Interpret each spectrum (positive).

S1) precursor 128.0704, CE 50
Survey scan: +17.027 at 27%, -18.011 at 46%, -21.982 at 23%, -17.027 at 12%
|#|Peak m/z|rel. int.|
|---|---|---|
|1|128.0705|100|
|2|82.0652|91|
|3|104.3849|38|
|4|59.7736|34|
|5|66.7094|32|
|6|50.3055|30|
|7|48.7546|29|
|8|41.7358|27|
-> The ion is C6H10NO2+. A better scan would help confirm this. Retention 9.5 min.

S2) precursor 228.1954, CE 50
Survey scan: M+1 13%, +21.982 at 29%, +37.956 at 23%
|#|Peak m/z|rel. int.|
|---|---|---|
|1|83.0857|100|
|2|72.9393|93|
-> The ion is C13H26NO2+. A better scan would help confirm this. (p = 0.97). Retention 9.5 min.
Fragment ions: 83.0857 C6H11+

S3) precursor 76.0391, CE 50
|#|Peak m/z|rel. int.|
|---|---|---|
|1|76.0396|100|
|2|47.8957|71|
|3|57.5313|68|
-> Ion formula probably C2H6NO2+. A better scan would help confirm this. Some main peaks are unassigned, so the spectrum may be mixed. Retention 9.6 min.

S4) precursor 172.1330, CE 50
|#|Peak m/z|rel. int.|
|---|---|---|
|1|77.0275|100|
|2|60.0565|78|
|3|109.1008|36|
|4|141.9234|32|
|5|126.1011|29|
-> The ion is C9H18NO2+. The spectrum may be mixed. Retention 9.6 min.

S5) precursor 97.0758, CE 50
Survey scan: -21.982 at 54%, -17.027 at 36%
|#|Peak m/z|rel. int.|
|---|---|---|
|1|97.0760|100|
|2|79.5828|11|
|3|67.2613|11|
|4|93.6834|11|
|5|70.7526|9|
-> The ion is C5H9N2+. A better scan would help confirm this. Retention 9.6 min.

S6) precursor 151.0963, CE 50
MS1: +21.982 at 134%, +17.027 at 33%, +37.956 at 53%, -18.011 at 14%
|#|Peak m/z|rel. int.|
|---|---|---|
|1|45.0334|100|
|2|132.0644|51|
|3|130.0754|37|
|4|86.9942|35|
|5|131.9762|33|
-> Likely formula C6H14O4 ([M+H]+, ion C6H15O4+). Some main peaks are unassigned, so the spectrum may be mixed. Retention 9.6 min.

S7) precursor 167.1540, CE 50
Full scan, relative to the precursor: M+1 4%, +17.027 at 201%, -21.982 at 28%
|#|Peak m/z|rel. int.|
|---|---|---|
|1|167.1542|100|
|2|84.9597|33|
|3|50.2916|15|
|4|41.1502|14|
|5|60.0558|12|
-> The ion is C10H19N2+. This ion alone may not settle the call. Retention 9.6 min.

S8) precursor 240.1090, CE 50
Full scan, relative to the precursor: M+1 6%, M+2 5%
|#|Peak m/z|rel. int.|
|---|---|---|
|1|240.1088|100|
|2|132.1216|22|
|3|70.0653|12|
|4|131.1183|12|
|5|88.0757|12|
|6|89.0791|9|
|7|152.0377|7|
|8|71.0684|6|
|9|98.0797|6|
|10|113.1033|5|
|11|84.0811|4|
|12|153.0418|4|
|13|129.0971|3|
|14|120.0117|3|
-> The ion is C8H19N2O4S+. The selected precursor is its M+1 isotope peak. Retention 9.6 min.

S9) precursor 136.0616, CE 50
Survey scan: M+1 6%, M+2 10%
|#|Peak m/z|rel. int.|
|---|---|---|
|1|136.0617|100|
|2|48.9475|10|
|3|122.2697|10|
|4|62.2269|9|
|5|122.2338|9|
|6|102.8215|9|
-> The ion is C5H6N5+. A better scan would help confirm this. Retention 9.6 min.

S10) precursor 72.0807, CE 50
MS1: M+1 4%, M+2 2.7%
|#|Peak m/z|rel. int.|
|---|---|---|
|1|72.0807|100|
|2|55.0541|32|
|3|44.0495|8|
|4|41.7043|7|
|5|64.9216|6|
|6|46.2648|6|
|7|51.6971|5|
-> Likely formula C4H9N ([M+H]+, ion C4H10N+). (p = 0.98). Retention 9.6 min.
Chance of each structure for C4H9N [M+H]+: Pyrrolidine, C1CCNC1, p=0.05; butan-1-imine, CCCC=N, p=0.05; none of these, p=0.90
Fragment ions: 72.0807 C4H10N+ precursor; 55.0541 C4H7+; 44.0495 C2H6N+

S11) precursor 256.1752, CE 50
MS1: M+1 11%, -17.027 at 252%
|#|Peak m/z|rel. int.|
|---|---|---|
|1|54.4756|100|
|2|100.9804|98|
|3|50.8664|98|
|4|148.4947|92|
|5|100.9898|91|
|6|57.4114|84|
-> Ion formula probably C10H26NO6+. This ion alone may not settle the call. Some main peaks are unassigned, so the spectrum may be mixed. Retention 9.6 min.

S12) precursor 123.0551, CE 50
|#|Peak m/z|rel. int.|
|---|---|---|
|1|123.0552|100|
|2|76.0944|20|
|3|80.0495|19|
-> The ion is C6H7N2O+. A better scan would help confirm this. Retention 9.6 min.

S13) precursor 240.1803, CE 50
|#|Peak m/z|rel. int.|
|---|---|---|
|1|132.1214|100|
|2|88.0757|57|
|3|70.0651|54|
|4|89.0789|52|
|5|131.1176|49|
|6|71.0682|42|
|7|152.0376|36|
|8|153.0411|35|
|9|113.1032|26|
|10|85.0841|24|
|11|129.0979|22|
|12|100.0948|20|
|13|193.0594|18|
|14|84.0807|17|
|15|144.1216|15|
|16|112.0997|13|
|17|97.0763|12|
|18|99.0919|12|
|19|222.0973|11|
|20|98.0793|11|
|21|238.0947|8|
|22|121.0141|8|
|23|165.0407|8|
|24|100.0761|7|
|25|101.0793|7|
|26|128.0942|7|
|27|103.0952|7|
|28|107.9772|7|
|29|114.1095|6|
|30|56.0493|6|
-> By mass alone: 131.1176 C6H15N2O+, 99.0919 C5H11N2+, 97.0763 C5H9N2+. The spectrum may be mixed. Retention 9.6 min.

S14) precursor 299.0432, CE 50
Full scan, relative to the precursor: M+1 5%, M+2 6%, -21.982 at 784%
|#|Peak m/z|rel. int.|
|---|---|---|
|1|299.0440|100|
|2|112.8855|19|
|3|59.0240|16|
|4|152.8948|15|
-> Ion formula probably C8H17KN2NaO4S+. This ion alone may not settle the call. Retention 9.6 min.

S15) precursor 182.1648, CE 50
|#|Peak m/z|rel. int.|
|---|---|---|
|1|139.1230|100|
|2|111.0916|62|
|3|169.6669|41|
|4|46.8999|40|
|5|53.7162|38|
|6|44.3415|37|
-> Likely formula C10H19N3 ([M+H]+, ion C10H20N3+). (p = 0.90). Retention 9.6 min.
Fragment ions: 139.1230 C8H15N2+; 111.0916 C6H11N2+

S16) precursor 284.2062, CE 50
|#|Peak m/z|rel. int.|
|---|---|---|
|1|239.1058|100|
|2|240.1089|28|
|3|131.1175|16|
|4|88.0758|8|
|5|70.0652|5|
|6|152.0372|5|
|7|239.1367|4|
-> By mass alone: 131.1175 C6H15N2O+, 88.0758 C4H10NO+, 70.0652 C4H8N+. The spectrum may be mixed. Retention 9.6 min.

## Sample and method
Mass spectrometer: Thermo Orbitrap Exploris 240
Run type: pooled QC
Sample metadata: chromatography: HILIC; Atlantis Premier BEH Z-HILIC (100 x 2.1mm, 1.7um); material: Red blood cells
Data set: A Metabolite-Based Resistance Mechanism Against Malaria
